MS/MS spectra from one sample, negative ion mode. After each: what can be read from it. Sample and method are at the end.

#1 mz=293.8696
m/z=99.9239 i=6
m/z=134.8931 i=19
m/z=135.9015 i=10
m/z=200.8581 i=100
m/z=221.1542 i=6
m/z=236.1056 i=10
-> Reads as inorganic or metal-containing ion. (p = 0.80). Elutes at 27 s. CE 21.5.

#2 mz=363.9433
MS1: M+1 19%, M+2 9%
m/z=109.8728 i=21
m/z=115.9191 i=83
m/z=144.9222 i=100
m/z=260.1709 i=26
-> Reads as inorganic or metal-containing ion. (p = 0.65). Elutes at 28 s. CE 21.5.

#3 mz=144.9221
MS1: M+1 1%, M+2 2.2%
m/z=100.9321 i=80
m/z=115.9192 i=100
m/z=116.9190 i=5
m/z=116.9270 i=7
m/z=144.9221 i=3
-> Reads as inorganic or metal-containing ion. (p = 0.80). Elutes at 31 s. CE 21.5.

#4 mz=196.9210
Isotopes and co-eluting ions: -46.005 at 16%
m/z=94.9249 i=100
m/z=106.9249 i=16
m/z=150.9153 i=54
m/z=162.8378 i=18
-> Reads as inorganic or metal-containing ion. A better scan would help confirm this. (p = 0.78). Elutes at 31 s. CE 21.5.

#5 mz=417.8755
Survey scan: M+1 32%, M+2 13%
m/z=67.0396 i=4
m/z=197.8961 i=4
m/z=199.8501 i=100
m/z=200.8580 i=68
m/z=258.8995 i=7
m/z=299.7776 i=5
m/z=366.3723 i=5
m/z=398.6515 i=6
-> Reads as inorganic or metal-containing ion. (p = 0.80). Elutes at 27 s. CE 21.5.

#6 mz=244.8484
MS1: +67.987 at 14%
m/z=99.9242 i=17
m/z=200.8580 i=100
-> Reads as inorganic or metal-containing ion. A better scan would help confirm this. (p = 0.78). Elutes at 27 s. CE 21.5.

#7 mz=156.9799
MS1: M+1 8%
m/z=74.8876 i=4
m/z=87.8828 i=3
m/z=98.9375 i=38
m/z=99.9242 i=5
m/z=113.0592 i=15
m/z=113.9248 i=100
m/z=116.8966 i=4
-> Reads as inorganic or metal-containing ion. (p = 0.80). Elutes at 27 s. CE 21.5.

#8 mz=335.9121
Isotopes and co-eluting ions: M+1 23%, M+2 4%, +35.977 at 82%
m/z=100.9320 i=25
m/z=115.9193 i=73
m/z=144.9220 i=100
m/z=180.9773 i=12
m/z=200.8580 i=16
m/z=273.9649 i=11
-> Reads as inorganic or metal-containing ion. (p = 0.80). Elutes at 28 s. CE 21.5.

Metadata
Species: Solanum lycopersicum
Acquired on: Thermo Q Exactive Plus Orbitrap
Sample metadata: extract: isopropanol/chloroform/methanol lipid extraction; strain: Moneymaker; material: roots; method: C30 reversed phase, negative mode; treatment: hypoxia (48 h waterlogging)
Study: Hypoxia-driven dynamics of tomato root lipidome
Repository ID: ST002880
